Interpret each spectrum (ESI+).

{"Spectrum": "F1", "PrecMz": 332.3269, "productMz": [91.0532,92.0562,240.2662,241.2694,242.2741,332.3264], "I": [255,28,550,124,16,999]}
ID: [M]+ of C23H42N; probably Benzyl-dimethyl-tetradecylammonium, CCCCCCCCCCCCCC[N+](C)(C)Cc1ccccc1 or a near isomer. Class: Benzene and substituted derivatives. This scan alone may not settle the call. Confidence 0.90. Retention time: 10.6 min. Energy setting: 15.
Possible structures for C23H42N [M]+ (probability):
  Benzyl-dimethyl-tetradecylammonium, CCCCCCCCCCCCCC[N+](C)(C)Cc1ccccc1 (90%)
  other (10%)
Peak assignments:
  m/z 332.3264 C23H42N+ (precursor)
  m/z 240.2662 C16H34N+ (loss of C7H8)
  m/z 91.0532 C7H7+

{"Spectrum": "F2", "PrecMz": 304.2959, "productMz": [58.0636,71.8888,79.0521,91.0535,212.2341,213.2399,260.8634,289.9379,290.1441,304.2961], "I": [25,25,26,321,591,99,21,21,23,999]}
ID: [M]+ of C21H38N; a weak lead is Benzododecinium, CCCCCCCCCCCC[N+](C)(C)Cc1ccccc1 or something close to it. Class: Benzene and substituted derivatives. This scan alone may not settle the call. Confidence 0.57. Retention time: 10.9 min. Energy setting: 15.
Possible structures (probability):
  Benzododecinium, CCCCCCCCCCCC[N+](C)(C)Cc1ccccc1 as [M]+ (57%)
  N-benzyltetradecan-1-amine, CCCCCCCCCCCCCCNCc1ccccc1 as [M+H]+ (4%)
  other (39%)
Peak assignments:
  m/z 304.2961 C21H38N+ (precursor)
  m/z 212.2341 C14H30N+ (loss of C7H8)
  m/z 91.0535 C7H7+
  m/z 79.0521 C6H7+
  m/z 58.0636 C3H8N+

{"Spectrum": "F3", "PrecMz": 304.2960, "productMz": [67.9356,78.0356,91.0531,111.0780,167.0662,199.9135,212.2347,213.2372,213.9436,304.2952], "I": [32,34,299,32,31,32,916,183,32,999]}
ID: [M]+ of C21H38N; a weak lead is Benzododecinium, CCCCCCCCCCCC[N+](C)(C)Cc1ccccc1 or something close to it. This scan alone may not settle the call. Confidence 0.58. Retention time: 10.3 min. Energy setting: 15.
Possible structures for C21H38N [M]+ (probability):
  Benzododecinium, CCCCCCCCCCCC[N+](C)(C)Cc1ccccc1 (58%)
  other (42%)
Peak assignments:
  m/z 304.2952 C21H38N+ (precursor)
  m/z 212.2347 C14H30N+ (loss of C7H8)
  m/z 91.0531 C7H7+

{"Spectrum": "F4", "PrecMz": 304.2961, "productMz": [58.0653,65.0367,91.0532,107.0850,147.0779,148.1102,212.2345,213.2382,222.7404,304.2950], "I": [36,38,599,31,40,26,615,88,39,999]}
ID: [M]+ of C21H38N; a weak lead is Benzododecinium, CCCCCCCCCCCC[N+](C)(C)Cc1ccccc1 or something close to it. Class: Benzene and substituted derivatives. This scan alone may not settle the call. Confidence 0.57. Retention time: 10.7 min. Energy setting: 15.
Possible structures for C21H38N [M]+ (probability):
  Benzododecinium, CCCCCCCCCCCC[N+](C)(C)Cc1ccccc1 (57%)
  benzyl-(2-ethyldecyl)-dimethylazanium, CCCCCCCCC(CC)C[N+](C)(C)Cc1ccccc1 (3%)
  other (40%)
Peak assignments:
  m/z 304.2950 C21H38N+ (precursor)
  m/z 212.2345 C14H30N+ (loss of C7H8)
  m/z 148.1102 C10H14N+
  m/z 107.0850 C8H11+
  m/z 91.0532 C7H7+
  m/z 65.0367 C5H5+
  m/z 58.0653 C3H8N+

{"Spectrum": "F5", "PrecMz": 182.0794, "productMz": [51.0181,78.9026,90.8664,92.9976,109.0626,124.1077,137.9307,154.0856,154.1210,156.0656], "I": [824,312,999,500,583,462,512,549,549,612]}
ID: Losses from the precursor: CO to 154.0856. Formula: undetermined. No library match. Retention time: 10.7 min. Energy setting: 15.

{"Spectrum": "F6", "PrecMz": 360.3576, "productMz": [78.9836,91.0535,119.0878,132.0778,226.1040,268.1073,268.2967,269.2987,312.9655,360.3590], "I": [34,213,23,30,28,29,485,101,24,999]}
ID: [M]+ of C25H46N; a weak lead is Cetalkonium, CCCCCCCCCCCCCCCC[N+](C)(C)Cc1ccccc1 or something close to it. Class: Benzene and substituted derivatives. This scan alone may not settle the call. Confidence 0.58. Retention time: 10.6 min. Energy setting: 15.
Possible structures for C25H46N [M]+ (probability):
  Cetalkonium, CCCCCCCCCCCCCCCC[N+](C)(C)Cc1ccccc1 (58%)
  other (42%)
Peak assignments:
  m/z 360.3590 C25H46N+ (precursor)
  m/z 268.2967 C18H38N+ (loss of C7H8)
  m/z 91.0535 C7H7+

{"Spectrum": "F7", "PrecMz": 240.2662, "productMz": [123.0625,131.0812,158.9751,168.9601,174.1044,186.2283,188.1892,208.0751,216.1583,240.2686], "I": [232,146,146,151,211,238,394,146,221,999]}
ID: Composition C16H34N+; not identified further. May be an in-source fragment. Some main peaks are unassigned, so the spectrum may be mixed. Retention time: 10.4 min. Energy setting: 15.

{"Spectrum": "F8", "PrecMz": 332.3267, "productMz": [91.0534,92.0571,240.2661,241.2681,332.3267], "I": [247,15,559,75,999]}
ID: [M]+ of C23H42N; probably Benzyl-dimethyl-tetradecylammonium, CCCCCCCCCCCCCC[N+](C)(C)Cc1ccccc1 or a near isomer. This scan alone may not settle the call. Confidence 0.89. Retention time: 10.4 min. Energy setting: 15.
Possible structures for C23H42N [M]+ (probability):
  Benzyl-dimethyl-tetradecylammonium, CCCCCCCCCCCCCC[N+](C)(C)Cc1ccccc1 (89%)
  other (11%)
Peak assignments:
  m/z 332.3267 C23H42N+ (precursor)
  m/z 240.2661 C16H34N+ (loss of C7H8)
  m/z 91.0534 C7H7+

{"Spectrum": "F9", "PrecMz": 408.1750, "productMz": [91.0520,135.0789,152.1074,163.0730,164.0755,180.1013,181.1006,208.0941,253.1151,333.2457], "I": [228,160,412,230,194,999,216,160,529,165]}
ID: Formula candidates: C19H26N3O7+, score 0.11. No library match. Retention time: 10.7 min. Energy setting: 15.

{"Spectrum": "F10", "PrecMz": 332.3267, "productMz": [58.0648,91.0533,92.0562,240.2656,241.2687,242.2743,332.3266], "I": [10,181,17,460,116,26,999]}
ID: [M]+ of C23H42N; probably Benzyl-dimethyl-tetradecylammonium, CCCCCCCCCCCCCC[N+](C)(C)Cc1ccccc1 or a near isomer. This scan alone may not settle the call. Confidence 0.89. Retention time: 10.4 min. Energy setting: 15.
Possible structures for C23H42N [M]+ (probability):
  Benzyl-dimethyl-tetradecylammonium, CCCCCCCCCCCCCC[N+](C)(C)Cc1ccccc1 (89%)
  other (11%)
Peak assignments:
  m/z 332.3266 C23H42N+ (precursor)
  m/z 240.2656 C16H34N+ (loss of C7H8)
  m/z 91.0533 C7H7+

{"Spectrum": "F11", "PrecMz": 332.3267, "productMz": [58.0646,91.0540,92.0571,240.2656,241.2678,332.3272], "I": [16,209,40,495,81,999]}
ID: [M]+ of C23H42N; probably Benzyl-dimethyl-tetradecylammonium, CCCCCCCCCCCCCC[N+](C)(C)Cc1ccccc1 or a near isomer. This scan alone may not settle the call. Confidence 0.89. Retention time: 10.2 min. Energy setting: 15.
Possible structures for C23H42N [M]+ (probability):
  Benzyl-dimethyl-tetradecylammonium, CCCCCCCCCCCCCC[N+](C)(C)Cc1ccccc1 (89%)
  other (11%)
Peak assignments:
  m/z 332.3272 C23H42N+ (precursor)
  m/z 240.2656 C16H34N+ (loss of C7H8)
  m/z 91.0540 C7H7+

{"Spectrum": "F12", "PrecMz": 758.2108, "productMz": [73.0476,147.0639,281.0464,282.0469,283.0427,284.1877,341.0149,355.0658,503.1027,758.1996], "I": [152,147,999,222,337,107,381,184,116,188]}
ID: Reads as siloxane background ion. This scan alone may not settle the call. Confidence 0.91. Retention time: 10.8 min. Energy setting: 15.

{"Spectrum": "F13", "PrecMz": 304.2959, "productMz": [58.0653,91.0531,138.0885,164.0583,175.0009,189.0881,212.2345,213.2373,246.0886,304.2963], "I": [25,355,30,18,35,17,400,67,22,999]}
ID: [M]+ of C21H38N; a weak lead is Benzododecinium, CCCCCCCCCCCC[N+](C)(C)Cc1ccccc1 or something close to it. Class: Benzene and substituted derivatives. This scan alone may not settle the call. Confidence 0.58. Retention time: 10.9 min. Energy setting: 15.
Possible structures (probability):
  Benzododecinium, CCCCCCCCCCCC[N+](C)(C)Cc1ccccc1 as [M]+ (58%)
  N-benzyltetradecan-1-amine, CCCCCCCCCCCCCCNCc1ccccc1 as [M+H]+ (4%)
  other (38%)
Peak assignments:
  m/z 304.2963 C21H38N+ (precursor)
  m/z 212.2345 C14H30N+ (loss of C7H8)
  m/z 91.0531 C7H7+
  m/z 58.0653 C3H8N+

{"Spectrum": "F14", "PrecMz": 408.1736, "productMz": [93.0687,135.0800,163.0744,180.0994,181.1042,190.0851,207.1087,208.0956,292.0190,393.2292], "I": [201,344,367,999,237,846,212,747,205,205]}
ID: Formula: undetermined. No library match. Retention time: 10.4 min. Energy setting: 15.

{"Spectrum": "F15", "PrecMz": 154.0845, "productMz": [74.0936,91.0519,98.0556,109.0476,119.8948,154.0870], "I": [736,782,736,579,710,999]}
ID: Ion formula probably C8H12NO2+. This scan alone may not settle the call. Some main peaks are unassigned, so the spectrum may be mixed. Retention time: 10.5 min. Energy setting: 15.

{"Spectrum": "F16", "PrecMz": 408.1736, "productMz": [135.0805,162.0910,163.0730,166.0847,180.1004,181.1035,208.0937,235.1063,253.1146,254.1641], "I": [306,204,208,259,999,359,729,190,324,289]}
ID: Formula: undetermined. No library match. Retention time: 10.8 min. Energy setting: 15.

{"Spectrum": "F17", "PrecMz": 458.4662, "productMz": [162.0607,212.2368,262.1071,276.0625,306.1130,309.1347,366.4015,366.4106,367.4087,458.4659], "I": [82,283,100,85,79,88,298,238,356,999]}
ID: Ion formula probably C32H60N+. This scan alone may not settle the call. Retention time: 10.7 min. Energy setting: 15.

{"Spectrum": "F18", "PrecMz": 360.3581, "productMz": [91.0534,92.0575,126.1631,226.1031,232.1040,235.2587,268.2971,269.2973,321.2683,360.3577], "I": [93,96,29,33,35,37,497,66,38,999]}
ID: [M]+ of C25H46N; a weak lead is Cetalkonium, CCCCCCCCCCCCCCCC[N+](C)(C)Cc1ccccc1 or something close to it. Confidence 0.61. Retention time: 10.7 min. Energy setting: 15.
Possible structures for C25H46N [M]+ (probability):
  Cetalkonium, CCCCCCCCCCCCCCCC[N+](C)(C)Cc1ccccc1 (61%)
  other (39%)
Peak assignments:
  m/z 360.3577 C25H46N+ (precursor)
  m/z 268.2971 C18H38N+ (loss of C7H8)
  m/z 91.0534 C7H7+

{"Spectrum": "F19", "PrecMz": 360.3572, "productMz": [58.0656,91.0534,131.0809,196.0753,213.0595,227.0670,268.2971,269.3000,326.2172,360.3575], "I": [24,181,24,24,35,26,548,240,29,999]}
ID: [M]+ of C25H46N; a weak lead is Cetalkonium, CCCCCCCCCCCCCCCC[N+](C)(C)Cc1ccccc1 or something close to it. Class: Benzene and substituted derivatives. This scan alone may not settle the call. Confidence 0.58. Retention time: 10.4 min. Energy setting: 15.
Possible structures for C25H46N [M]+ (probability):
  Cetalkonium, CCCCCCCCCCCCCCCC[N+](C)(C)Cc1ccccc1 (58%)
  other (42%)
Peak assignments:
  m/z 360.3575 C25H46N+ (precursor)
  m/z 268.2971 C18H38N+ (loss of C7H8)
  m/z 91.0534 C7H7+
  m/z 58.0656 C3H8N+

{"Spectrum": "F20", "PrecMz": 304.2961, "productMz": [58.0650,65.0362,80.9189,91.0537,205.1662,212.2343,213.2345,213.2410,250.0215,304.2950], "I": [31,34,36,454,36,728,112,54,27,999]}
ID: [M]+ of C21H38N; probably Benzododecinium, CCCCCCCCCCCC[N+](C)(C)Cc1ccccc1 or a near isomer. Class: Benzene and substituted derivatives. This scan alone may not settle the call. Confidence 0.87. Retention time: 10.7 min. Energy setting: 15.
Possible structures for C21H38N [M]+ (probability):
  Benzododecinium, CCCCCCCCCCCC[N+](C)(C)Cc1ccccc1 (87%)
  other (13%)
Peak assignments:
  m/z 212.2343 C14H30N+ (loss of C7H8)
  m/z 91.0537 C7H7+
  m/z 58.0650 C3H8N+

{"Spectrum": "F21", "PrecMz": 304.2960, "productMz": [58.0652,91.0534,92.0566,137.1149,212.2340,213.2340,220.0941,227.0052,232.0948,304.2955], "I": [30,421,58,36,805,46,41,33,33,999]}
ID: [M]+ of C21H38N; a weak lead is Benzododecinium, CCCCCCCCCCCC[N+](C)(C)Cc1ccccc1 or something close to it. This scan alone may not settle the call. Confidence 0.58. Retention time: 10.3 min. Energy setting: 15.
Possible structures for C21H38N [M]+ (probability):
  Benzododecinium, CCCCCCCCCCCC[N+](C)(C)Cc1ccccc1 (58%)
  other (42%)
Peak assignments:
  m/z 304.2955 C21H38N+ (precursor)
  m/z 212.2340 C14H30N+ (loss of C7H8)
  m/z 91.0534 C7H7+

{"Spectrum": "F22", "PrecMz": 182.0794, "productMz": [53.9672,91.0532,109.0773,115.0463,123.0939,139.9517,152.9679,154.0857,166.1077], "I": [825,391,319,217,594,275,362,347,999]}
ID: Losses from the precursor: CO to 154.0857. Small ions: 109.0773 C6H9N2+. Formula: undetermined. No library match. Retention time: 10.7 min. Energy setting: 15.

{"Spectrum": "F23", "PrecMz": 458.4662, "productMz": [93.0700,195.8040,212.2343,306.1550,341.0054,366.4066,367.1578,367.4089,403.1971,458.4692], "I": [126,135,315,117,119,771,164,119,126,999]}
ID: Ion formula probably C32H60N+. This scan alone may not settle the call. Retention time: 10.7 min. Energy setting: 15.

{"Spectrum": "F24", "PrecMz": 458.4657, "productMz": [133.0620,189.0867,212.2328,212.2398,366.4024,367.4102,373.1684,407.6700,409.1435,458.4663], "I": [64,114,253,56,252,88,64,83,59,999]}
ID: Ion formula probably C32H60N+. This scan alone may not settle the call. Retention time: 10.3 min. Energy setting: 15.

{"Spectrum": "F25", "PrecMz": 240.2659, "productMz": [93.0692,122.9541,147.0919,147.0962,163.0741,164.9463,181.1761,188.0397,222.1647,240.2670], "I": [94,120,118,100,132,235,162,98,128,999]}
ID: Composition C16H34N+; not identified further. May be an in-source fragment. Retention time: 10.7 min. Energy setting: 15.

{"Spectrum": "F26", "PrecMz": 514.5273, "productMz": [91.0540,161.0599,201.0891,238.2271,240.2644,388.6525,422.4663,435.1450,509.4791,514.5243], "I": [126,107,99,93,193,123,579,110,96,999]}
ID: Formula: undetermined. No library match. Retention time: 10.3 min. Energy setting: 15.

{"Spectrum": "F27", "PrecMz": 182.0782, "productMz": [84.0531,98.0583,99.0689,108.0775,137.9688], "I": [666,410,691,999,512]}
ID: Ion formula probably C7H13NNaO3+. Confidence 0.60. Retention time: 10.6 min. Energy setting: 15.
Possible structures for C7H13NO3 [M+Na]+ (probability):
  Betonicine, C[N+]1(C)CC(O)CC1C(=O)[O-] (34%)
  other (66%)
Peak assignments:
  m/z 108.0775 C5H11NNa+ (loss of C2H2O3)

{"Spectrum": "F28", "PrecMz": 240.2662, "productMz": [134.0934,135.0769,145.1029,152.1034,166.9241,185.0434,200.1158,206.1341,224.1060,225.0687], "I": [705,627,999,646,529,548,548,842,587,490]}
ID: Composition C16H34N+; not identified further. May be an in-source fragment. Some main peaks are unassigned, so the spectrum may be mixed. Retention time: 10.4 min. Energy setting: 15.

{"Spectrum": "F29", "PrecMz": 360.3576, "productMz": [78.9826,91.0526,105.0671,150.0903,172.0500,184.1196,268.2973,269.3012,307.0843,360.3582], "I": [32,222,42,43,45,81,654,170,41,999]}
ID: [M]+ of C25H46N; a weak lead is Cetalkonium, CCCCCCCCCCCCCCCC[N+](C)(C)Cc1ccccc1 or something close to it. Class: Benzene and substituted derivatives. This scan alone may not settle the call. Confidence 0.57. Retention time: 10.6 min. Energy setting: 15.
Possible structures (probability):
  Cetalkonium, CCCCCCCCCCCCCCCC[N+](C)(C)Cc1ccccc1 as [M]+ (57%)
  N-benzyloctadecan-1-amine, CCCCCCCCCCCCCCCCCCNCc1ccccc1 as [M+H]+ (3%)
  other (40%)
Peak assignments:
  m/z 360.3582 C25H46N+ (precursor)
  m/z 268.2973 C18H38N+ (loss of C7H8)
  m/z 91.0526 C7H7+

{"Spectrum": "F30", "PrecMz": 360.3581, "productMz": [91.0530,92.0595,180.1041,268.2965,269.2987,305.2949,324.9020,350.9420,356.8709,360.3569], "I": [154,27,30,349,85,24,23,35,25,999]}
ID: [M]+ of C25H46N; a weak lead is Cetalkonium, CCCCCCCCCCCCCCCC[N+](C)(C)Cc1ccccc1 or something close to it. Confidence 0.61. Retention time: 10.7 min. Energy setting: 15.
Possible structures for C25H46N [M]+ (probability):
  Cetalkonium, CCCCCCCCCCCCCCCC[N+](C)(C)Cc1ccccc1 (61%)
  other (39%)
Peak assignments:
  m/z 360.3569 C25H46N+ (precursor)
  m/z 268.2965 C18H38N+ (loss of C7H8)
  m/z 91.0530 C7H7+

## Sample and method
MS platform: Waters SYNAPT G2-S
